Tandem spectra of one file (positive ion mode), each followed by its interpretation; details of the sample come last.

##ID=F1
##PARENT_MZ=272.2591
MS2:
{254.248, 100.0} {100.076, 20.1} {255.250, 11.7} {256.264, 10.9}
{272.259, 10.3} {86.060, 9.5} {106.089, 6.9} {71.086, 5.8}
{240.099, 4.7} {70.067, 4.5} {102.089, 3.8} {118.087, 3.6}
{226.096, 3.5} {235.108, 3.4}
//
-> Ion C16H34NO2+, likely [M+H]+ of C16H33NO2; structure open. It comes off at 5.4 min.
Peak formulas, by exact mass: 272.259 precursor | 254.248 C16H32NO+ (H2O lost) | 100.076 C5H10NO+ | 86.060 C4H8NO+ | 71.086 C5H11+
Structure candidates for C16H33NO2 [M+H]+, most likely first: CCCCCCCCCCCCN1CCOC(O)C1 (in silico), p=0.11 | something else, p=0.89

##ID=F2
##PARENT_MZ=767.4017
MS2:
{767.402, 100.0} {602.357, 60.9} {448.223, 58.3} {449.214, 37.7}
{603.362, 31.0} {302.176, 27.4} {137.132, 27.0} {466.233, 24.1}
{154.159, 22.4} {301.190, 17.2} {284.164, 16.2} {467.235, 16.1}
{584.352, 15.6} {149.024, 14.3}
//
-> Ion C44H55N4O8+, likely [M+H]+ of C44H54N4O8; structure open. It comes off at 5.6 min.
Peak formulas, by exact mass: 767.402 precursor | 602.357 C36H48N3O5+ | 584.352 C41H46NO2+ | 467.235 C35H31O+ | 466.233 C26H32N3O5+ | 449.214 C22H31N3O7+• | 448.223 C26H30N3O4+ | 301.190 C18H25N2O2+ | 284.164 C18H22NO2+ | 154.159 C10H20N+ | 149.024 C8H5O3+ | 137.132 C10H17+

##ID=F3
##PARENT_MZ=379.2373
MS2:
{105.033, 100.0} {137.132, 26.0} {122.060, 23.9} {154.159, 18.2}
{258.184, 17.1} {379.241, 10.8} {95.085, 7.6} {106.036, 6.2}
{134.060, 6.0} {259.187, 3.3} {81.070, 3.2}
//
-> Tentatively N-[(5-benzamido-1,3,3-trimethylcyclohexyl)methyl]benzamide, CC1(C)CC(NC(=O)c2ccccc2)CC(C)(CNC(=O)c2ccccc2)C1 (C24H30N2O2, [M+H]+). Likely class: Benzene and substituted derivatives. It comes off at 5.6 min.
Peak formulas, by exact mass: 379.241 precursor | 154.159 C10H20N+ | 137.132 C10H17+ | 134.060 C8H8NO+ | 122.060 C7H8NO+ | 105.033 C7H5O+ | 95.085 C7H11+
Structure candidates for C24H30N2O2 [M+H]+, most likely first: N-[(5-benzamido-1,3,3-trimethylcyclohexyl)methyl]benzamide, CC1(C)CC(NC(=O)c2ccccc2)CC(C)(CNC(=O)c2ccccc2)C1, p=0.65 | N-[4-(2-benzamidopropan-2-yl)-1-methylcyclohexyl]benzamide, CC1(NC(=O)c2ccccc2)CCC(C(C)(C)NC(=O)c2ccccc2)CC1, p=0.04 | something else, p=0.31

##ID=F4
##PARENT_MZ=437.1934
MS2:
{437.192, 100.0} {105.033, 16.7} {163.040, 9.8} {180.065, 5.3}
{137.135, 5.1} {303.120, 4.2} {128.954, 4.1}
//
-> Ion formula probably C24H30NaO6+. It comes off at 5.8 min.

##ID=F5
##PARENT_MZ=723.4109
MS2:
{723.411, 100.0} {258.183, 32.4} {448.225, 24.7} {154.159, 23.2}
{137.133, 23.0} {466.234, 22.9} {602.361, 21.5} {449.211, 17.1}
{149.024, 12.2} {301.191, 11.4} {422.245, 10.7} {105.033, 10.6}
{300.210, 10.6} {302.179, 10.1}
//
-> Ion C43H55N4O6+, likely [M+H]+ of C43H54N4O6; structure open. It comes off at 6.0 min.
Peak formulas, by exact mass: 723.411 precursor | 602.361 C41H48NO3+ | 466.234 C26H32N3O5+ | 449.211 C31H29O3+ | 301.191 C18H25N2O2+ | 258.183 C15H22N4+• | 154.159 C10H20N+ | 149.024 C8H5O3+ | 137.133 C10H17+ | 105.033 C7H5O+

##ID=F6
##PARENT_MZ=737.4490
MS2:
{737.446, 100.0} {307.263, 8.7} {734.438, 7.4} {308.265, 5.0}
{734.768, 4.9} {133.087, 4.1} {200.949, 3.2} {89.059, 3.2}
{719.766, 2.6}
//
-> Ion formula probably C40H65O12+. This scan alone may not settle the call. It comes off at 6.5 min.

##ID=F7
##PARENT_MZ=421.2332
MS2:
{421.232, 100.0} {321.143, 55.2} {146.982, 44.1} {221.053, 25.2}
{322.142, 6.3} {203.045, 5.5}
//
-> Ion formula probably C18H39NaO7P+. The call may need more than this one scan. It comes off at 6.8 min.
Peak formulas, by exact mass: 421.232 precursor | 321.143 C12H27NaO6P+ | 146.982 C2H5NaO4P+
Structure candidates for C18H39O7P [M+Na]+, most likely first: Tri(butoxyethyl)phosphate, CCCCOCCOP(=O)(OCCOCCCC)OCCOCCCC, p=0.36 | tris[2-(2-methylpropoxy)ethyl] phosphate, CC(C)COCCOP(=O)(OCCOCC(C)C)OCCOCC(C)C, p=0.09 | something else, p=0.55

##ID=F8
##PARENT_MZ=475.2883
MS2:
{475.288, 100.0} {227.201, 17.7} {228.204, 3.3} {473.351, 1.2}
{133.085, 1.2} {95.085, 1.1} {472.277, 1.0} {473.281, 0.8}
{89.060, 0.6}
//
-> Low-mass fragments fit 95.085 C7H11+. Ranked ion formulas (unconfirmed): C28H43O4S+ (score 0.38, explains 59%). It comes off at 6.9 min.

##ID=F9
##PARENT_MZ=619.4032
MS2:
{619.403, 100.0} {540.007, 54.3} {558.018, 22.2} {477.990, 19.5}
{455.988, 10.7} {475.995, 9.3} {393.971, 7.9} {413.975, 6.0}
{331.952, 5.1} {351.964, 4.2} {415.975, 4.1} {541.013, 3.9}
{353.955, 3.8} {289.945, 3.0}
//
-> Ion formula probably C30H60NaO11+. Much of the strong signal is not assigned to this ion. It comes off at 7.0 min.

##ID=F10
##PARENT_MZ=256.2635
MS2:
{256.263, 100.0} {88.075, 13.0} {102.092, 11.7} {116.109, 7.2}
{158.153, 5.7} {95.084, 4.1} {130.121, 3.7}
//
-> The ion is C16H34NO+. This scan alone may not settle the call. It comes off at 7.8 min.

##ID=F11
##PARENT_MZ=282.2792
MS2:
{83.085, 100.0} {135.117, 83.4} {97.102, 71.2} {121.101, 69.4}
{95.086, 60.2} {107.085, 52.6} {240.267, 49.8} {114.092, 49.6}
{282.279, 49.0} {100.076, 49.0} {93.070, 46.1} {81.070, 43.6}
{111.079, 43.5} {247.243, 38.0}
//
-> A weak lead: FA 18:1 amide, C18H35NO, [M+H]+. It comes off at 7.9 min.
Peak formulas, by exact mass: 282.279 precursor | 135.117 C10H15+ | 121.101 C9H13+ | 114.092 C6H12NO+ | 111.079 C7H11O+ | 107.085 C8H11+ | 100.076 C5H10NO+ | 97.102 C7H13+ | 95.086 C7H11+ | 93.070 C7H9+ | 83.085 C6H11+ | 81.070 C6H9+

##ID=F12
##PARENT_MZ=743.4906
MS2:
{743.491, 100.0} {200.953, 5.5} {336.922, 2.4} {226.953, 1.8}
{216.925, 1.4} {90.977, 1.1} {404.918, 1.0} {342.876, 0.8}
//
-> Ion formula probably C38H72NaO12+. This ion alone may not settle the call. It comes off at 8.1 min.

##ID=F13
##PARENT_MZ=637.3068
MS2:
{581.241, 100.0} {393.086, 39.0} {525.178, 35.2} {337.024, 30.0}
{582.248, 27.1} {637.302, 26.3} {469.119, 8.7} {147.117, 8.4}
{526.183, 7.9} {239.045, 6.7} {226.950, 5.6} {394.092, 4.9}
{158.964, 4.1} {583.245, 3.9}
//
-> Ion formula probably C33H51O8P2+. It comes off at 8.2 min.
Peak formulas, by exact mass: 637.302 precursor | 582.248 C29H44O8P2+• | 581.241 C29H43O8P2+ (C4H8 lost) | 525.178 C25H35O8P2+ | 393.086 C15H23O8P2+ | 337.024 C11H15O8P2+ | 147.117 C11H15+
Structure candidates for C33H50O8P2 [M+H]+, most likely first: CC(C)(C)c1ccc(OP2(=O)OCC3(CO2)COP(=O)(Oc2ccc(C(C)(C)C)cc2C(C)(C)C)OC3)c(C(C)(C)C)c1, p=0.47 | something else, p=0.53

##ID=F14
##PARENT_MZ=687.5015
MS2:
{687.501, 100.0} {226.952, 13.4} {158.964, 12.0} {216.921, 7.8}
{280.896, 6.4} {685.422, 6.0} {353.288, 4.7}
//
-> Reads as inorganic or metal-containing ion. It comes off at 8.7 min.

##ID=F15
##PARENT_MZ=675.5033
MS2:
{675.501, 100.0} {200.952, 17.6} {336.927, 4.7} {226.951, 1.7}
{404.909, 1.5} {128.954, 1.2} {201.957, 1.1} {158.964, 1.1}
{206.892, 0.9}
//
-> Reads as inorganic or metal-containing ion. It comes off at 9.0 min.

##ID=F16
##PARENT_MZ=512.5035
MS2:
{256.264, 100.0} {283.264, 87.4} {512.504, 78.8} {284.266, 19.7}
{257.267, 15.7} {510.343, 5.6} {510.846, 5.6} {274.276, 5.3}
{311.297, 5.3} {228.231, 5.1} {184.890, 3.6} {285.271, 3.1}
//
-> The ion is C32H66NO3+. This scan alone may not settle the call. It comes off at 9.1 min.

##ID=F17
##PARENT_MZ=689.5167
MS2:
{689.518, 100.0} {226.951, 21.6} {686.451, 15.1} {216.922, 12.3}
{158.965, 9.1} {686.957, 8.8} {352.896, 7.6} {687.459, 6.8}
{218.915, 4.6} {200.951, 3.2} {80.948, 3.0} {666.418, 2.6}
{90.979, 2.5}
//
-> Reads as inorganic or metal-containing ion. It comes off at 9.2 min.

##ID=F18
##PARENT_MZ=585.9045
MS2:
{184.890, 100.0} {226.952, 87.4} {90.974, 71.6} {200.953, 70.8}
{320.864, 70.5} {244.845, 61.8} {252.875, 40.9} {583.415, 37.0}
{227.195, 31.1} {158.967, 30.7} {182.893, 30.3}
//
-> Reads as inorganic or metal-containing ion. It comes off at 9.4 min.

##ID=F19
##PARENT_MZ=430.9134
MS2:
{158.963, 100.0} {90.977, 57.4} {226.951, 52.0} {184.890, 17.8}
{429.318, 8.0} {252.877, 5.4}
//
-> Likely salt cluster ion: C6H6O12Na7+. It comes off at 9.7 min.

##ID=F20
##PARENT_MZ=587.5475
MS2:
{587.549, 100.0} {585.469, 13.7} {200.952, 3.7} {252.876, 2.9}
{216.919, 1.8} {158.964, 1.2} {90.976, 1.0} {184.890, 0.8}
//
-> Reads as inorganic or metal-containing ion. It comes off at 9.7 min.

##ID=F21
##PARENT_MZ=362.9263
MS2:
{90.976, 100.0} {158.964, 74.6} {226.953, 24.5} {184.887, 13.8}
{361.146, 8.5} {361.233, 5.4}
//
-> Reads as inorganic or metal-containing ion. It comes off at 9.7 min.

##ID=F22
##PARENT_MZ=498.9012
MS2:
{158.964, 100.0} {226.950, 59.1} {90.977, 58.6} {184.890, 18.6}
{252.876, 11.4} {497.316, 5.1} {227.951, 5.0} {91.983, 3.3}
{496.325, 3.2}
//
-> Likely salt cluster ion: C7H3O10F6Na6+. It comes off at 9.8 min.

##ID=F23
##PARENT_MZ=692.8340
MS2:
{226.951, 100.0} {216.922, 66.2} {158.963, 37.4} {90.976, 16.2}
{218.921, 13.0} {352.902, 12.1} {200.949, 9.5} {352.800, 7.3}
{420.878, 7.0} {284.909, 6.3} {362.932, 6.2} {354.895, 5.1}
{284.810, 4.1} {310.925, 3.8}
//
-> Reads as inorganic or metal-containing ion. It comes off at 10.0 min.

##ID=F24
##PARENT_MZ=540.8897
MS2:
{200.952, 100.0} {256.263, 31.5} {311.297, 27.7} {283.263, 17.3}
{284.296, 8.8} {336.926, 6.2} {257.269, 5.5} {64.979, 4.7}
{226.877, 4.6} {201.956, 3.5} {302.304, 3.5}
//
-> Reads as inorganic or metal-containing ion. It comes off at 10.0 min.

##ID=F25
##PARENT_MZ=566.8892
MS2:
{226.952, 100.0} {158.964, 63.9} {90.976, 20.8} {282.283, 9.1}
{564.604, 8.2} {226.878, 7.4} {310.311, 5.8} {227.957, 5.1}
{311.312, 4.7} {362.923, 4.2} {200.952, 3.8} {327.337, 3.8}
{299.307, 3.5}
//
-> Likely salt cluster ion: C8O8F12Na5+. It comes off at 10.1 min.

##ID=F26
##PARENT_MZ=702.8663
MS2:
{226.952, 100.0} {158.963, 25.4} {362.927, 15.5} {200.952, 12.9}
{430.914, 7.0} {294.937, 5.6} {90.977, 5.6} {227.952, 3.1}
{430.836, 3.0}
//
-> Ranked ion formulas (unconfirmed): C14H15BrCl2N2NaO20+ (score 0.65, explains 83%). The first would be C14H15BrCl2N2O20 as [M+Na]+. It comes off at 10.1 min.

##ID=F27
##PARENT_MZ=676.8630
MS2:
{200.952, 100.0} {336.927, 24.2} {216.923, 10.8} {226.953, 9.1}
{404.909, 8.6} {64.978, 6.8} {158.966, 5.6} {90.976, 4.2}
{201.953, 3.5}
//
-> Reads as inorganic or metal-containing ion. It comes off at 10.1 min.

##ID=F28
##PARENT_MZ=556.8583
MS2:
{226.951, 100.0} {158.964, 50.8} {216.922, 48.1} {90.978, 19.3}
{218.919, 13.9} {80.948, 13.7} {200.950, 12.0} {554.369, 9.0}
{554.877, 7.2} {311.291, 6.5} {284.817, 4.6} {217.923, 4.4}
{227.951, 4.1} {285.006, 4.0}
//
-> Reads as inorganic or metal-containing ion. It comes off at 10.1 min.

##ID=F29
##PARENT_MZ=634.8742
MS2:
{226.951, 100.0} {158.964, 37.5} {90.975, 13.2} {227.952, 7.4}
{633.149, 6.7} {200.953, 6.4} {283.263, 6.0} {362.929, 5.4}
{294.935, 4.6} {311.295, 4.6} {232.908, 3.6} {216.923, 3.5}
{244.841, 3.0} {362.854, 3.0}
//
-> Reads as inorganic or metal-containing ion. It comes off at 10.2 min.

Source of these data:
Source given for the study: Marine Sediment
MS platform: impact
Extract: 50% methanol
Method: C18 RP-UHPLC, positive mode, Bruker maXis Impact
Material: marine reef sediment
Study: SEED Sediment Samples Dec 2018
